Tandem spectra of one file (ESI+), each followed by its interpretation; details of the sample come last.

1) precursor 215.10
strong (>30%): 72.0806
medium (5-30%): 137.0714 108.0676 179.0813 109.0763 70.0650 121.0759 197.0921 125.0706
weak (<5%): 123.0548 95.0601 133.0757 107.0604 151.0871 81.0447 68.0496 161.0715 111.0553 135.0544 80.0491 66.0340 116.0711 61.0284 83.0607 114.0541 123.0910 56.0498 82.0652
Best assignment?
Small ions: 72.0806 C4H10N+, 70.0650 C4H8N+. Eluted at 481 s.

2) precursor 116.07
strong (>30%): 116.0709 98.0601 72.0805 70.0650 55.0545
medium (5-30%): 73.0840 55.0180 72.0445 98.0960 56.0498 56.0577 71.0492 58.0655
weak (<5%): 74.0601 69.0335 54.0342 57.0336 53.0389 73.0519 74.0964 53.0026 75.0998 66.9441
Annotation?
Small ions: 98.0601 C5H8NO+, 72.0805 C4H10N+, 72.0445 C3H6NO+, 71.0492 C4H7O+, 70.0650 C4H8N+, 58.0655 C3H8N+, 56.0498 C3H6N+, 55.0545 C4H7+, 55.0180 C3H3O+. Often a marker: 70.0650 (proline immonium); isomers are possible. Eluted at 471 s.

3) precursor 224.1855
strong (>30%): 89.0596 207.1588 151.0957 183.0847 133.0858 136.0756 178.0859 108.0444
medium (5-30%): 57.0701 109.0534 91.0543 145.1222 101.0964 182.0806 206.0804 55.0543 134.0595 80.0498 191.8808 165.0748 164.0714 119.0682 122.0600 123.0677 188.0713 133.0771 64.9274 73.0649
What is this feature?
Unassigned. Eluted at 474 s.

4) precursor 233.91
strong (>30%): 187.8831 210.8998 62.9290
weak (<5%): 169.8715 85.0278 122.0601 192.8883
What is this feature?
Likely inorganic or metal-containing ion. (p = 0.80). Eluted at 484 s.

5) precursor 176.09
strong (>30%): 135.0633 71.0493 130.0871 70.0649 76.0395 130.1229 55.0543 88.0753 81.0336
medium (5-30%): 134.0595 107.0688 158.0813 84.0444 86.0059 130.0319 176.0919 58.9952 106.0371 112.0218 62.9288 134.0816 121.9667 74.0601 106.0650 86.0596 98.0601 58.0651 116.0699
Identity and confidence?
Small ions: 158.0813 C7H12NO3+, 134.0816 C5H12NO3+, 98.0601 C5H8NO+, 88.0753 C4H10NO+, 86.0596 C4H8NO+, 84.0444 C4H6NO+, 76.0395 C2H6NO2+, 74.0601 C3H8NO+, 71.0493 C4H7O+, 70.0649 C4H8N+, 58.0651 C3H8N+, 55.0543 C4H7+. Often a marker: 70.0649 (proline immonium); isomers are possible. Eluted at 481 s.

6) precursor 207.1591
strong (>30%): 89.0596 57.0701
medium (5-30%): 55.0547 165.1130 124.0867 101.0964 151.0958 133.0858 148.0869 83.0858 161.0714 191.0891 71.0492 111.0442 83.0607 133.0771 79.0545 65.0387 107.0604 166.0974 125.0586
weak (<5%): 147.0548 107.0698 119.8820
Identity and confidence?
Small ions: 148.0869 C8H10N3+, 133.0858 C6H13O3+, 124.0867 C6H10N3+, 107.0604 C6H7N2+, 101.0964 C6H13O+, 89.0596 C4H9O2+, 83.0607 C4H7N2+, 57.0701 C4H9+. Often a marker: 89.0596 (polyethylene glycol unit); isomers are possible. Eluted at 476 s.

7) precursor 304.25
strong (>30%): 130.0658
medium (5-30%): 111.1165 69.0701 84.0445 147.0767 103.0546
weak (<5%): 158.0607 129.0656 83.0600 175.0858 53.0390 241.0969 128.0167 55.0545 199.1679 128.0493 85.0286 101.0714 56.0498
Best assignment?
Small ions: 111.1165 C8H15+, 103.0546 C8H7+, 84.0445 C4H6NO+, 69.0701 C5H9+. Eluted at 480 s.

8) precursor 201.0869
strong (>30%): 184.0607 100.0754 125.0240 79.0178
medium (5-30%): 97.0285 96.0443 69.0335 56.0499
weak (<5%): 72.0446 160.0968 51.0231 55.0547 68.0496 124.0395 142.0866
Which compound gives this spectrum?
Small ions: 100.0754 C5H10NO+, 97.0285 C5H5O2+, 96.0443 C5H6NO+, 79.0178 C5H3O+, 69.0335 C4H5O+, 56.0499 C3H6N+. Eluted at 482 s.

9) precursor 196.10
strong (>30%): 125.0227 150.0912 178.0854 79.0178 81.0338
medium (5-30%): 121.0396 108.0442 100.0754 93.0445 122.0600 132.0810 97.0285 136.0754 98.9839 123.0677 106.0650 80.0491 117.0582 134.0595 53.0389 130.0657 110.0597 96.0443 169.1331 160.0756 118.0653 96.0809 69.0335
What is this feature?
No confident match or formula. Eluted at 469 s.

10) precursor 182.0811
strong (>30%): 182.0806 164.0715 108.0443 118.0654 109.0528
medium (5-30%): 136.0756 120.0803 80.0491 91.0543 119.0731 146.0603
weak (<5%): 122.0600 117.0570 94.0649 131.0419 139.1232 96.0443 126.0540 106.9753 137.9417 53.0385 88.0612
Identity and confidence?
Small ions: 136.0756 C8H10NO+, 118.0654 C8H8N+, 108.0443 C6H6NO+, 91.0543 C7H7+, 80.0491 C5H6N+. Often a marker: 136.0756 (tyrosine immonium); isomers are possible. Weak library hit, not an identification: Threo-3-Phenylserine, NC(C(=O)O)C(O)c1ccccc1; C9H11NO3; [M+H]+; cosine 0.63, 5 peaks. Eluted at 475 s.

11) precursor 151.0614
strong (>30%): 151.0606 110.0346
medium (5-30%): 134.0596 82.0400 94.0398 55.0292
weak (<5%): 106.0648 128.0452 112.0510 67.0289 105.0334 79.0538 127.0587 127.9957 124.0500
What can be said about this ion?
Small ions: 134.0596 C8H8NO+, 110.0346 C4H4N3O+, 106.0648 C7H8N+, 94.0398 C4H4N3+, 82.0400 C3H4N3+, 55.0292 C2H3N2+. Eluted at 473 s.

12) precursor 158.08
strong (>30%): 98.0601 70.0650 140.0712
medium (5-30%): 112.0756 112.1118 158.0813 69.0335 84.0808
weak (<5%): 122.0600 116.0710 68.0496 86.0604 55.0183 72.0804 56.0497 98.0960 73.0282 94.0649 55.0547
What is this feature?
Small ions: 112.0756 C6H10NO+, 98.0601 C5H8NO+, 84.0808 C5H10N+, 70.0650 C4H8N+, 69.0335 C4H5O+. Often a marker: 70.0650 (proline immonium); isomers are possible. Eluted at 475 s.

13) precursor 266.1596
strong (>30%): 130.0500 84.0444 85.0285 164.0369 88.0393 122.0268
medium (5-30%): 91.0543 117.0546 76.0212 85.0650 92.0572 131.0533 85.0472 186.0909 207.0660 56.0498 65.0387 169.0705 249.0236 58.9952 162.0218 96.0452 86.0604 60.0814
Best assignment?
Small ions: 117.0546 C5H9O3+, 88.0393 C3H6NO2+, 86.0604 C4H8NO+, 85.0650 C5H9O+, 65.0387 C5H5+, 56.0498 C3H6N+. Eluted at 472 s.

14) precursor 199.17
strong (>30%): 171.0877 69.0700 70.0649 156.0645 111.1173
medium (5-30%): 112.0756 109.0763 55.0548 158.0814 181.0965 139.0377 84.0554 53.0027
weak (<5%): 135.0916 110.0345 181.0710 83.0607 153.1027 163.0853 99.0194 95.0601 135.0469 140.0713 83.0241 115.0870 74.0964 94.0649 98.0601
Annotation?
Small ions: 69.0700 C5H9+. Eluted at 479 s.

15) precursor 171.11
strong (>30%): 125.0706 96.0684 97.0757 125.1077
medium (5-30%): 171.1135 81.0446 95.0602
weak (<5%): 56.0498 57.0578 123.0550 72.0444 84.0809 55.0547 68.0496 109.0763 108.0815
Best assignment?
Small ions: 125.0706 C6H9N2O+, 97.0757 C5H9N2+, 95.0602 C5H7N2+. Eluted at 472 s.

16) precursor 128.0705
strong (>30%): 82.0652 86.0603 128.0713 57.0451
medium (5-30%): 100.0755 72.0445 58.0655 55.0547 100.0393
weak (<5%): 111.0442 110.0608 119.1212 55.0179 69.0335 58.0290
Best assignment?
Small ions: 100.0755 C5H10NO+, 100.0393 C4H6NO2+, 86.0603 C4H8NO+, 82.0652 C5H8N+, 72.0445 C3H6NO+, 58.0655 C3H8N+, 57.0451 C2H5N2+, 55.0547 C4H7+. Eluted at 471 s.

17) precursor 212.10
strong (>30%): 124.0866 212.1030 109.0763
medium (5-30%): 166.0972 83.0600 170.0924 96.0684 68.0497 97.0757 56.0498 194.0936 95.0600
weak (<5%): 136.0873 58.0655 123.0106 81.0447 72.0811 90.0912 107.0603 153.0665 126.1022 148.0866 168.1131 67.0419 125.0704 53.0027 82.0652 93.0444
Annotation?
Small ions: 170.0924 C7H12N3O2+, 97.0757 C5H9N2+, 83.0600 C4H7N2+, 68.0497 C4H6N+, 56.0498 C3H6N+. Eluted at 485 s.

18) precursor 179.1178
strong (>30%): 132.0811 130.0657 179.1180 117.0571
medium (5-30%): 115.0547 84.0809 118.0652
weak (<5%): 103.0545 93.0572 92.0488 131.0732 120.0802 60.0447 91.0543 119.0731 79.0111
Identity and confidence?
Small ions: 132.0811 C9H10N+, 118.0652 C8H8N+, 84.0809 C5H10N+. Eluted at 476 s.

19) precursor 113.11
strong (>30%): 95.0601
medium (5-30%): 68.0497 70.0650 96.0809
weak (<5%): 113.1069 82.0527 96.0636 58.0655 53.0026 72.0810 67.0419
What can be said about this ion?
Unknown. Eluted at 470 s.

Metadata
Sample origin: Homo sapiens
Mass spectrometer: Q Exactive
Smoking: Smoker
Clinical group: resistant hypertension patients
Material: urine
Method: pHILIC, Q Exactive, positive mode MS/MS
Extract: chloroform/methanol/water (1:3:1)
Dataset: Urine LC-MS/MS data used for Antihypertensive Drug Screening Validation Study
